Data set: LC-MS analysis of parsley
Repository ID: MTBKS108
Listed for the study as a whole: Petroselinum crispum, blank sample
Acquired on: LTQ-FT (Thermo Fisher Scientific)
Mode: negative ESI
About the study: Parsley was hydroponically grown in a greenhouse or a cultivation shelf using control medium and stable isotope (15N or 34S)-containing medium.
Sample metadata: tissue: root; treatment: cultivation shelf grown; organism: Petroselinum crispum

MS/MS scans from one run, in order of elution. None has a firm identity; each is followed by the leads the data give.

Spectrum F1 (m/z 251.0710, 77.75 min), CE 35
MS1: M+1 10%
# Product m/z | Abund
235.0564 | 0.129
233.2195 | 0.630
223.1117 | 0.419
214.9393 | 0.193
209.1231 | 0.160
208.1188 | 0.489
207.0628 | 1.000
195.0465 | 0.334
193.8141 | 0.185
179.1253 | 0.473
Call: Ion formula C16H11O3-; adduct and structure open. A better scan would help confirm this.

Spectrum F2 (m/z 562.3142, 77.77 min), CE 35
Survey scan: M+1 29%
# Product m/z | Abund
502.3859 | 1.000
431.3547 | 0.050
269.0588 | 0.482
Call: Best ion formula, uncertain: C27H49NO9P-. Some main peaks are unassigned, so the spectrum may be mixed.

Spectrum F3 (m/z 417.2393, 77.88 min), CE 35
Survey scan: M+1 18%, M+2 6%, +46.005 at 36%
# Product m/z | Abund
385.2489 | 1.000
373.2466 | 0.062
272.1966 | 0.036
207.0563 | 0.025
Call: Formula candidates: C23H33N2O5- (score 0.49, explains 56%).

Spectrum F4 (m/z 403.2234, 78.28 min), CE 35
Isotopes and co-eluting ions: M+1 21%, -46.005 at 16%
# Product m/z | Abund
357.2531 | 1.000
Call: Best ion formula, uncertain: C22H31N2O5-. A better scan would help confirm this. Some main peaks are unassigned, so the spectrum may be mixed.

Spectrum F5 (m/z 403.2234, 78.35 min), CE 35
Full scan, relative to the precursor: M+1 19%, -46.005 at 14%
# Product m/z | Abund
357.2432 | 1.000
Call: Best ion formula, uncertain: C22H31N2O5-. A better scan would help confirm this. Some main peaks are unassigned, so the spectrum may be mixed.

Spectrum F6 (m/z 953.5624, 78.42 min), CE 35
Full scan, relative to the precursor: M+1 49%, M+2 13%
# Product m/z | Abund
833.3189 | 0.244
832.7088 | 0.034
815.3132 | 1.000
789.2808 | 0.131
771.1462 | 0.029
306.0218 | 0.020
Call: Ion formula C46H87N2O14P2-; adduct and structure open. Another ion of the same compound would help confirm this. Some main peaks are unassigned, so the spectrum may be mixed.

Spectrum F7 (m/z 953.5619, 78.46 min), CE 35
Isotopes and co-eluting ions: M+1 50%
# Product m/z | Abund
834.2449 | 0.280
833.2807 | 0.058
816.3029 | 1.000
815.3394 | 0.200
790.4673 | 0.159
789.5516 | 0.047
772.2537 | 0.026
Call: Ion formula C46H87N2O14P2-; adduct and structure open. Another ion of the same compound would help confirm this. Some main peaks are unassigned, so the spectrum may be mixed.

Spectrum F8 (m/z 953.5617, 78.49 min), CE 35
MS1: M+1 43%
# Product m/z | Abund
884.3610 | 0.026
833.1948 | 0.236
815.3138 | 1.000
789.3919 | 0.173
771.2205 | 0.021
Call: Ion formula C46H87N2O14P2-; adduct and structure open. Another ion of the same compound would help confirm this. Some main peaks are unassigned, so the spectrum may be mixed.

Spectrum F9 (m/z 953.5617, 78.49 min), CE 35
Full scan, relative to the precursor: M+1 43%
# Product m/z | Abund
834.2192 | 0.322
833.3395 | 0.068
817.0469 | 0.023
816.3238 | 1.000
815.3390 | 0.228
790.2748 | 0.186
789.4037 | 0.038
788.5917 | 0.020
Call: Ion formula C46H87N2O14P2-; adduct and structure open. Another ion of the same compound would help confirm this. Some main peaks are unassigned, so the spectrum may be mixed.

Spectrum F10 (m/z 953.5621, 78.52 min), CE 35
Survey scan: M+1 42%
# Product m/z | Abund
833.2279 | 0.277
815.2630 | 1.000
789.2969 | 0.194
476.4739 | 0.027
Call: Ion formula C46H87N2O14P2-; adduct and structure open. Another ion of the same compound would help confirm this. Some main peaks are unassigned, so the spectrum may be mixed.

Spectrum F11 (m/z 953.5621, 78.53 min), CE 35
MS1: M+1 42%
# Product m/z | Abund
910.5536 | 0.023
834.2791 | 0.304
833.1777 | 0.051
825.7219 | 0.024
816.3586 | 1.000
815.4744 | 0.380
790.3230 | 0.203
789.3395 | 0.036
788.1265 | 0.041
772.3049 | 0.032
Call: Ion formula C46H87N2O14P2-; adduct and structure open. Another ion of the same compound would help confirm this. Some main peaks are unassigned, so the spectrum may be mixed.

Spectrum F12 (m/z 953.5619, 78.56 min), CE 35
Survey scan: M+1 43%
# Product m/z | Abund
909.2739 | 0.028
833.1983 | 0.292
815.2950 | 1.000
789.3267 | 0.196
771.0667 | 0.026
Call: Ion formula C46H87N2O14P2-; adduct and structure open. Another ion of the same compound would help confirm this. Some main peaks are unassigned, so the spectrum may be mixed.

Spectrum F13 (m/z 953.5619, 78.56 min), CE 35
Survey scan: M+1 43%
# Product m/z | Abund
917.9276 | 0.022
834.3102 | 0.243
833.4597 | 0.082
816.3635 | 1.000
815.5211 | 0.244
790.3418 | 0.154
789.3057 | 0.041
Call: Ion formula C46H87N2O14P2-; adduct and structure open. Another ion of the same compound would help confirm this. Some main peaks are unassigned, so the spectrum may be mixed.

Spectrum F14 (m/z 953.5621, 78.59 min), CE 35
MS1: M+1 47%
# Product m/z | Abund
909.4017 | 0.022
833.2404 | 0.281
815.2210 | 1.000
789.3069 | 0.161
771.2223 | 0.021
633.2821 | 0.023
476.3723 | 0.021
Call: Ion formula C46H87N2O14P2-; adduct and structure open. Another ion of the same compound would help confirm this. Some main peaks are unassigned, so the spectrum may be mixed.

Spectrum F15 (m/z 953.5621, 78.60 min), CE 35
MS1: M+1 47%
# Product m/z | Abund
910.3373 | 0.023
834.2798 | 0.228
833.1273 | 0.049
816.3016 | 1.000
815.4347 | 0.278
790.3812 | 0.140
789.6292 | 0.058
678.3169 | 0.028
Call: Ion formula C46H87N2O14P2-; adduct and structure open. Another ion of the same compound would help confirm this. Some main peaks are unassigned, so the spectrum may be mixed.

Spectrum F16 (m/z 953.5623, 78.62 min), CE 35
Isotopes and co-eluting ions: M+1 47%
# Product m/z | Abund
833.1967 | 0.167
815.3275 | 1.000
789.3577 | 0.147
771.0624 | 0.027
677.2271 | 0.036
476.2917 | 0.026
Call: Best ion formula, uncertain: C46H87N2O14P2-. Another ion of the same compound would help confirm this. Some main peaks are unassigned, so the spectrum may be mixed.

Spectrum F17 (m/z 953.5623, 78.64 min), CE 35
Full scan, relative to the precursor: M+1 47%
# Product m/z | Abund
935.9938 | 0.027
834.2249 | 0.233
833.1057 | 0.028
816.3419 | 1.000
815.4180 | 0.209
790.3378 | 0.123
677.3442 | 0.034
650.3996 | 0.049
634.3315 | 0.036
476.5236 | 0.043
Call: Best ion formula, uncertain: C46H87N2O14P2-. Another ion of the same compound would help confirm this. Some main peaks are unassigned, so the spectrum may be mixed.

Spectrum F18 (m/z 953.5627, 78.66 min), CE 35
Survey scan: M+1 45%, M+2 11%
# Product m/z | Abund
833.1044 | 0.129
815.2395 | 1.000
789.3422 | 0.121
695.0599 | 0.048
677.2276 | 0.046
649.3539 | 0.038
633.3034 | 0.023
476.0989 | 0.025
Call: Best ion formula, uncertain: C46H87N2O14P2-. Another ion of the same compound would help confirm this. Some main peaks are unassigned, so the spectrum may be mixed.

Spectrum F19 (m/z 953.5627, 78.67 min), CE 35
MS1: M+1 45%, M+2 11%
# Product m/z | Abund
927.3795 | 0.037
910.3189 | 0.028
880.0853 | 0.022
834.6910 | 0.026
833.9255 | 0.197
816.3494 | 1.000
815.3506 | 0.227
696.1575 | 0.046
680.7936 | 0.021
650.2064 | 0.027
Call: Best ion formula, uncertain: C46H87N2O14P2-. Another ion of the same compound would help confirm this. Some main peaks are unassigned, so the spectrum may be mixed.

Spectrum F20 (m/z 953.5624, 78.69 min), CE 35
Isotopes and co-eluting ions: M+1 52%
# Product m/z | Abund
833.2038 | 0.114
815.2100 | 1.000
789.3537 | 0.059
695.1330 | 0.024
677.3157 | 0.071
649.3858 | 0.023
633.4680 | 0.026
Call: Best ion formula, uncertain: C46H87N2O14P2-. Another ion of the same compound would help confirm this. Some main peaks are unassigned, so the spectrum may be mixed.

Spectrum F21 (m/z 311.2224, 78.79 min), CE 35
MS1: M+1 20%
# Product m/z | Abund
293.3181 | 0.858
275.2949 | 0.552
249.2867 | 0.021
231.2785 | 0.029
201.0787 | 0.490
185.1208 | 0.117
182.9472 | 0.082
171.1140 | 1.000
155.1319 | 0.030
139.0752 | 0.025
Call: Best ion formula, uncertain: C18H31O4-. Some main peaks are unassigned, so the spectrum may be mixed.

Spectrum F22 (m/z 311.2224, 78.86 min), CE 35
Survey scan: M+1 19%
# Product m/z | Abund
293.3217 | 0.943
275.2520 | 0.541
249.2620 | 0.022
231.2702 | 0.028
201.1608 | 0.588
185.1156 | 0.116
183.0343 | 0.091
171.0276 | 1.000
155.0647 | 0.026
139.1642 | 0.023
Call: Best ion formula, uncertain: C18H31O4-. Some main peaks are unassigned, so the spectrum may be mixed.

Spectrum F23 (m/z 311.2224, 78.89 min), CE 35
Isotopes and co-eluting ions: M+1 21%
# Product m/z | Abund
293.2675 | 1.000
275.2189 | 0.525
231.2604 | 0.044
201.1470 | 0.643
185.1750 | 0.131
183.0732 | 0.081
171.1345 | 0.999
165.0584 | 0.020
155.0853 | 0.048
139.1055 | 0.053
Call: Best ion formula, uncertain: C18H31O4-. A better scan would help confirm this. Some main peaks are unassigned, so the spectrum may be mixed.

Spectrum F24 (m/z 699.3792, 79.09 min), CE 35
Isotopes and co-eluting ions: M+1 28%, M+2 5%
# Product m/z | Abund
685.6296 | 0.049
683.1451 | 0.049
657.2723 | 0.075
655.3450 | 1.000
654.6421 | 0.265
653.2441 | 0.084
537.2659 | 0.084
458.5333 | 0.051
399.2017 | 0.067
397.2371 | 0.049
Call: Formula candidates: C26H60N4O15P- (score 0.32, explains 47%).

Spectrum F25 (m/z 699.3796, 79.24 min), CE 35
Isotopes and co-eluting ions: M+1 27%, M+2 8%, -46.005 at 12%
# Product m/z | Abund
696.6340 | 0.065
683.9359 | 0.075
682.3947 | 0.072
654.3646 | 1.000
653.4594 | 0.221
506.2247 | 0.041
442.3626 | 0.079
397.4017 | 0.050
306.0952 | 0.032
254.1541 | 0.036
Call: Formula candidates: C43H50F3N2O3- (score 0.86, explains 53%).

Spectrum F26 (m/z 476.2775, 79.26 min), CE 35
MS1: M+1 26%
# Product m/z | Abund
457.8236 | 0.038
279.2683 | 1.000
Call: Likely formula C23H44NO7P ([M-H]-, ion C23H43NO7P-). Likely class: Glycerophospholipids. A better scan would help confirm this. Confidence 0.91.
Assigned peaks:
  279.2683: C19H35O-

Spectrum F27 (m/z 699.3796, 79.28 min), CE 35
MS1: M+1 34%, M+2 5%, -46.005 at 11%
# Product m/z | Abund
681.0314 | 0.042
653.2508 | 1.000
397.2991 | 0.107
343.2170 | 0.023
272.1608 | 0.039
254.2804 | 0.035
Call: Best ion formula, uncertain: C32H59O16-. Another ion of the same compound would help confirm this. Some main peaks are unassigned, so the spectrum may be mixed.

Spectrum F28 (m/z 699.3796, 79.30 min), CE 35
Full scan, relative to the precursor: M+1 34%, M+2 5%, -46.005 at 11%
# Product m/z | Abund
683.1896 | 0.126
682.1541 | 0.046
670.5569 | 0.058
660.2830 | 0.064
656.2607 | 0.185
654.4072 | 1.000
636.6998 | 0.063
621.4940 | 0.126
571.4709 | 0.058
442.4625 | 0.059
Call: Best ion formula, uncertain: C32H59O16-. Another ion of the same compound would help confirm this. Some main peaks are unassigned, so the spectrum may be mixed.

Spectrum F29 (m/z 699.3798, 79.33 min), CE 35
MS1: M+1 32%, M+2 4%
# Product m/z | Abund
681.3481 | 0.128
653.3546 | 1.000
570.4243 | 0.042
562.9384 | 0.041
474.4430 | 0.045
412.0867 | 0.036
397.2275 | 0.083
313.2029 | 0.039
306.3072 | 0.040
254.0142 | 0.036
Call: Best ion formula, uncertain: C32H59O16-. Another ion of the same compound would help confirm this. Some main peaks are unassigned, so the spectrum may be mixed.

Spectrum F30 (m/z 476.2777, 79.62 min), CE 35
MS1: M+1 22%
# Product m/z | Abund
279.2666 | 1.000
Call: Ion formula C23H43NO7P-; adduct and structure open. A better scan would help confirm this.

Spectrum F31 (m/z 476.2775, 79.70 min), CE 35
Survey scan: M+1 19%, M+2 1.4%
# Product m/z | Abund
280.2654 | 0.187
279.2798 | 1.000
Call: Ion formula C23H43NO7P-; adduct and structure open. A better scan would help confirm this.

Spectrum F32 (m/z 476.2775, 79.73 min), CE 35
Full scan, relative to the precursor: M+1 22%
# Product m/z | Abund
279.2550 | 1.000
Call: Ion formula C23H43NO7P-; adduct and structure open. A better scan would help confirm this.

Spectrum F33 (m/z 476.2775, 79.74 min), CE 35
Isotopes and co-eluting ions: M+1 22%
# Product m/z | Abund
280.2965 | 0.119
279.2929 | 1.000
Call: Likely formula C23H44NO7P ([M-H]-, ion C23H43NO7P-). Likely class: Glycerophospholipids. A better scan would help confirm this. Confidence 0.93.

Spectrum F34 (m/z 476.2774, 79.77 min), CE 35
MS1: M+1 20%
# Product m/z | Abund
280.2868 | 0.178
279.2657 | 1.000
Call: Ion formula C23H43NO7P-; adduct and structure open. A better scan would help confirm this.
